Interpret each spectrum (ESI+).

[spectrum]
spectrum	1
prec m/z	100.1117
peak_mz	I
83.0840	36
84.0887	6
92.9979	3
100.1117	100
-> Neutral losses: NH3 to 83.0840. Ion formula C6H14N+; adduct and structure open. This scan alone may not settle the call. Elutes at 17 s.

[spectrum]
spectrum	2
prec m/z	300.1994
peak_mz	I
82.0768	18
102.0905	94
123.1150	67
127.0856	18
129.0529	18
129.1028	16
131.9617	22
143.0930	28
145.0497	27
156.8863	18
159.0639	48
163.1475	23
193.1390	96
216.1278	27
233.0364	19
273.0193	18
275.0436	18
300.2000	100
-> No formula scored well. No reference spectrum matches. Elutes at 17 s.

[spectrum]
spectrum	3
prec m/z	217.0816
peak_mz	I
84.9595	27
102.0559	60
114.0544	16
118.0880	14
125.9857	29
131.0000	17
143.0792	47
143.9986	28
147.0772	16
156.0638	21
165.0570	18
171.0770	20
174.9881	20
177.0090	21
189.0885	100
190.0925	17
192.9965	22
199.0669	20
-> Neutral losses: CH2O2 to 171.0770. Best ion formula, uncertain: C8H13N2O5+. The call may need more than this one scan. Elutes at 16 s.

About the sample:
Instrument: maXis 4G
Study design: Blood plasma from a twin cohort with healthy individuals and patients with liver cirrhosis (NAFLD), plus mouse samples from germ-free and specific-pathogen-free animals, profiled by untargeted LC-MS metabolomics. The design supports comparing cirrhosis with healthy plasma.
Sample: run type: blank
Project: Nobel twin study blood plasma
MassIVE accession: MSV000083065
